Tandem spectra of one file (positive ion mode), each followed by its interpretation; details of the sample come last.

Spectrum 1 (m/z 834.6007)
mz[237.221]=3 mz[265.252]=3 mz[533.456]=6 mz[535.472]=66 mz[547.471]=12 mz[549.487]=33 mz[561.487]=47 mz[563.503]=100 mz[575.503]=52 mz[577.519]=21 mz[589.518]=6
Ion formula probably C48H85NO8P+. Confidence 0.59. Elutes at 23.0 min.
Peak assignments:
  589.518: C38H69O4+
  577.519: C37H69O4+
  575.503: C37H67O4+
  563.503: C36H67O4+
  561.487: C36H65O4+
  549.487: C35H65O4+
  547.471: C35H63O4+
  535.472: C34H63O4+
  533.456: C34H61O4+

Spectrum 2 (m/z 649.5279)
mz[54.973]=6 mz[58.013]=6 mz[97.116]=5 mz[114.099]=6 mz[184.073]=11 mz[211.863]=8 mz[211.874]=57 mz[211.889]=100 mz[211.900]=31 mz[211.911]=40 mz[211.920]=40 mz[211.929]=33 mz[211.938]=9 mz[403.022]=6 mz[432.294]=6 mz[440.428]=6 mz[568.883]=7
Ion formula probably C35H74N2O6P+. Much of the strong signal is not assigned to this ion. Elutes at 23.7 min.

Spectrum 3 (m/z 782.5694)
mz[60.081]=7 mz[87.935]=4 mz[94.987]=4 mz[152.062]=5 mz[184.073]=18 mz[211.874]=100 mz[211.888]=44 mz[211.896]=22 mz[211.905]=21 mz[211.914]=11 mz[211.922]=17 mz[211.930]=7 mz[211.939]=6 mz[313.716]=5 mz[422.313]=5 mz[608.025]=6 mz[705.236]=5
Ion formula probably C44H81NO8P+. Much of the strong signal is not assigned to this ion. Elutes at 22.1 min.

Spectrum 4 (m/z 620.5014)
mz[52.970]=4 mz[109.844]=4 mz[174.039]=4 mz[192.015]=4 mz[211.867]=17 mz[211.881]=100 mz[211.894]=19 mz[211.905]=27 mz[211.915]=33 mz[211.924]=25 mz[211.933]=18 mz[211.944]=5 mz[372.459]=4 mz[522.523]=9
Ion formula probably C34H71NO6P+. This scan alone may not settle the call. Much of the strong signal is not assigned to this ion. Elutes at 22.4 min.

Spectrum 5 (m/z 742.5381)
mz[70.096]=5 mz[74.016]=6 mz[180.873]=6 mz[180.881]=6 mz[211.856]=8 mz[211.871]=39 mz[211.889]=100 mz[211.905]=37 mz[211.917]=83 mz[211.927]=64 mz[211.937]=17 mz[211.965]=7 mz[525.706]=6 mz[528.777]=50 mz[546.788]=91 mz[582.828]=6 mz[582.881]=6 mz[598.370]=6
Ion formula probably C41H77NO8P+. This scan alone may not settle the call. Much of the strong signal is not assigned to this ion. Elutes at 23.6 min.

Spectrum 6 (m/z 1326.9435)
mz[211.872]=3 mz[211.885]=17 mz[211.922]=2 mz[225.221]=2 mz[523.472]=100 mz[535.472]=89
Ion formula probably C70H138NO17P2+. Much of the strong signal is not assigned to this ion. Elutes at 23.4 min.

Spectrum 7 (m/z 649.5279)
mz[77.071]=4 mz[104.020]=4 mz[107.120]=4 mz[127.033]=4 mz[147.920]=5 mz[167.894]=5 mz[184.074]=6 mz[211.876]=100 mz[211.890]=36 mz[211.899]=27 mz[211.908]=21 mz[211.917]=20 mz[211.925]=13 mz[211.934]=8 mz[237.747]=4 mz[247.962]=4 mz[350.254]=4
Ion formula probably C35H74N2O6P+. Much of the strong signal is not assigned to this ion. Elutes at 22.8 min.

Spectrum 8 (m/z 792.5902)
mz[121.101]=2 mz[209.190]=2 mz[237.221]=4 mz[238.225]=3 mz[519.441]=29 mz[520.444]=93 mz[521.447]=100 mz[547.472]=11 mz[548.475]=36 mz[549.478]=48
Ion formula probably C46H83NO7P+. Elutes at 22.0 min.

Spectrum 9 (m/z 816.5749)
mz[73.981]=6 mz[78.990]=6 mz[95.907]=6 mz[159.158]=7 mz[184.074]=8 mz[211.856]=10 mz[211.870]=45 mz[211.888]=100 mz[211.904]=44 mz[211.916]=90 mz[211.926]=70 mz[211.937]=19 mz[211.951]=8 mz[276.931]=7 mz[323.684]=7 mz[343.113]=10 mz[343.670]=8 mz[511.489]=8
Ion formula probably C44H83NO10P+. This spectrum alone may not be enough to confirm it. Much of the strong signal is not assigned to this ion. Elutes at 23.3 min.

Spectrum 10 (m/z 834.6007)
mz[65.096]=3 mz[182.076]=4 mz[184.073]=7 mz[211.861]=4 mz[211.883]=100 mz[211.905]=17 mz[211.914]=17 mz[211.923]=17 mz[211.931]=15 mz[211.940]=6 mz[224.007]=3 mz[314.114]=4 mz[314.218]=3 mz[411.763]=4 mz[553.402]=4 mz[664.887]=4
Ion formula probably C48H85NO8P+. This scan alone may not settle the call. Much of the strong signal is not assigned to this ion. Elutes at 23.8 min.

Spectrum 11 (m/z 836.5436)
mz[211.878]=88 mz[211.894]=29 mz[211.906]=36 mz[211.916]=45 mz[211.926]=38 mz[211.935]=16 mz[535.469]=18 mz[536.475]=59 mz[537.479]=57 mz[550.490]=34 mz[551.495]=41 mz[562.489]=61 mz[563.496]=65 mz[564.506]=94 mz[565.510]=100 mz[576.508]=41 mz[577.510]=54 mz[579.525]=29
Ion formula probably C46H79NO10P+. This spectrum alone may not be enough to confirm it. Elutes at 23.0 min.

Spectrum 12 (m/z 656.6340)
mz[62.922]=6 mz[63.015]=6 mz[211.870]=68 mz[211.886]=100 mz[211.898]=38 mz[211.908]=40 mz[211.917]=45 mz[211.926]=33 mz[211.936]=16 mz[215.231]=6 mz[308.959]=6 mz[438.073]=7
Likely inorganic or metal-containing ion. Confidence 0.80. Elutes at 22.3 min.

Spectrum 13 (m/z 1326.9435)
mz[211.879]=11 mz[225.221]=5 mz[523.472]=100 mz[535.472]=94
Ion formula probably C70H138NO17P2+. Much of the strong signal is not assigned to this ion. Elutes at 23.0 min.

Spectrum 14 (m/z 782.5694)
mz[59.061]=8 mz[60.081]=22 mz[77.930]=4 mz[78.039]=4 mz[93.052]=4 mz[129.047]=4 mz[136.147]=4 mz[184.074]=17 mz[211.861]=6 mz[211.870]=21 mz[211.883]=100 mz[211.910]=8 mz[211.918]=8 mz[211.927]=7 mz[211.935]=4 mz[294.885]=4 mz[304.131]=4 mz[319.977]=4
Ion formula probably C44H81NO8P+. Much of the strong signal is not assigned to this ion. Elutes at 22.5 min.

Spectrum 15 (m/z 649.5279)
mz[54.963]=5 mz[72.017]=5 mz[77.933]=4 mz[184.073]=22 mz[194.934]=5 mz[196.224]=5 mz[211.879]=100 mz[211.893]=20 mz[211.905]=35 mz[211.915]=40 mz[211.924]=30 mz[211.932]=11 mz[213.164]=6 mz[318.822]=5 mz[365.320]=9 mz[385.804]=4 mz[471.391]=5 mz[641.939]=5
Ion formula probably C35H74N2O6P+. Much of the strong signal is not assigned to this ion. Elutes at 22.4 min.

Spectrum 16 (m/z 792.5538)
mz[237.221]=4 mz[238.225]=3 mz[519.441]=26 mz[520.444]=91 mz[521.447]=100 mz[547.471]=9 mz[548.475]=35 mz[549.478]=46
Ion formula probably C45H79NO8P+. Elutes at 22.1 min.

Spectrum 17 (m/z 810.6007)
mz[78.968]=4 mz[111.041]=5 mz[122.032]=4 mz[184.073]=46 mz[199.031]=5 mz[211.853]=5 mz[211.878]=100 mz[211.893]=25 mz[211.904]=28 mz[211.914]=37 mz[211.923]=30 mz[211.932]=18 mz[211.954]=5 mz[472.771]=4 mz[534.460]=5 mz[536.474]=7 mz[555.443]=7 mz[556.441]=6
Ion formula C46H85NO8P+; adduct and structure open. Elutes at 22.4 min.

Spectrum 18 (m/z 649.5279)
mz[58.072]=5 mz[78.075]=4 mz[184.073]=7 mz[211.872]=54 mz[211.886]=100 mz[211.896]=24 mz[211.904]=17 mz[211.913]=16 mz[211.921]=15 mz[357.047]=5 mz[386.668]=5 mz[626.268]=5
Ion formula probably C35H74N2O6P+. This scan alone may not settle the call. Much of the strong signal is not assigned to this ion. Elutes at 23.2 min.

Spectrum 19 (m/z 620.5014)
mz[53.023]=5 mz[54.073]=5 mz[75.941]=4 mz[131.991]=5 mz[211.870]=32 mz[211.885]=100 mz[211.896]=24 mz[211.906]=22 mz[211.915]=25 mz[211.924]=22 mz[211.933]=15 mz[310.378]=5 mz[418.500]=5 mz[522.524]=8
Ion formula probably C34H71NO6P+. This scan alone may not settle the call. Much of the strong signal is not assigned to this ion. Elutes at 23.3 min.

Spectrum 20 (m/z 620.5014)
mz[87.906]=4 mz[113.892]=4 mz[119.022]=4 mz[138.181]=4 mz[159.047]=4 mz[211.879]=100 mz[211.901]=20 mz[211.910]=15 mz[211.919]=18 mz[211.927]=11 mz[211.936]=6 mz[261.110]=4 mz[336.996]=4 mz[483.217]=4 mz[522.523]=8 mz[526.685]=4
Ion formula C34H71NO6P+; adduct and structure open. Much of the strong signal is not assigned to this ion. Elutes at 23.7 min.

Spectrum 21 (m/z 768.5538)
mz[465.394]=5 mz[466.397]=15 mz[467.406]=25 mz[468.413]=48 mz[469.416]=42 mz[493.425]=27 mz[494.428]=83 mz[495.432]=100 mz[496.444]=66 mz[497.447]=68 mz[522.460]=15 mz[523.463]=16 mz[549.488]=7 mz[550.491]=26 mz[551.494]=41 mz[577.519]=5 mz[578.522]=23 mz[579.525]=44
A weak lead: PA 40:5, C43H75O8P, [M+NH4]+. Elutes at 22.5 min.

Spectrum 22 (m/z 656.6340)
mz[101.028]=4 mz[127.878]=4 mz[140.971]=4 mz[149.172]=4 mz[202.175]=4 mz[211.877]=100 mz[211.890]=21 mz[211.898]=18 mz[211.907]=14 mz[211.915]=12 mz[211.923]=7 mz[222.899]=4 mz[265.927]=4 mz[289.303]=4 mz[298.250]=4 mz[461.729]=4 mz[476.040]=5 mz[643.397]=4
Likely inorganic or metal-containing ion. Confidence 0.80. Elutes at 23.1 min.

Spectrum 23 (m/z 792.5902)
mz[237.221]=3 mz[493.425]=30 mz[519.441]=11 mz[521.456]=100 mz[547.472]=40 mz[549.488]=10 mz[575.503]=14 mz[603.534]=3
Ion formula probably C46H83NO7P+. This ion alone may not settle the call. Confidence 0.51. Elutes at 22.5 min.
Peak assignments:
  575.503: C37H67O4+
  549.488: C35H65O4+
  547.472: C35H63O4+
  521.456: C33H61O4+
  519.441: C33H59O4+
  493.425: C31H57O4+

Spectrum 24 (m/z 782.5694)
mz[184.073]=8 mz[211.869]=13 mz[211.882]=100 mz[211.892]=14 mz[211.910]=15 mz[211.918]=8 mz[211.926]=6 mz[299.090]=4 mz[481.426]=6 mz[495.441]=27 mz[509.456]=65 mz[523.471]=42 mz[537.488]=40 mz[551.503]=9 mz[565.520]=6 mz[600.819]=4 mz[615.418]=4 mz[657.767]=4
Ion formula probably C44H81NO8P+. Confidence 0.74. Elutes at 22.9 min.
Peak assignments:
  565.520: C36H69O4+
  551.503: C35H67O4+
  537.488: C34H65O4+
  523.471: C33H63O4+
  509.456: C32H61O4+
  495.441: C31H59O4+
  481.426: C30H57O4+
  299.090: C10H20O8P+

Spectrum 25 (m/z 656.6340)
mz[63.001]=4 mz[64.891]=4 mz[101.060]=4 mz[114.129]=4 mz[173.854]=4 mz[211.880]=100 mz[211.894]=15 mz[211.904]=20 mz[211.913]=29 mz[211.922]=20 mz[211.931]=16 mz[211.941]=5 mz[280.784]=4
Likely inorganic or metal-containing ion. Confidence 0.80. Elutes at 22.7 min.

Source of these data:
Organism: Saccharomyces cerevisiae
Acquired on: Q Exactive
Material: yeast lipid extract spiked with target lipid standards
Method: LC-MS PRM, Q Exactive HF, C18 reverse phase
Dataset: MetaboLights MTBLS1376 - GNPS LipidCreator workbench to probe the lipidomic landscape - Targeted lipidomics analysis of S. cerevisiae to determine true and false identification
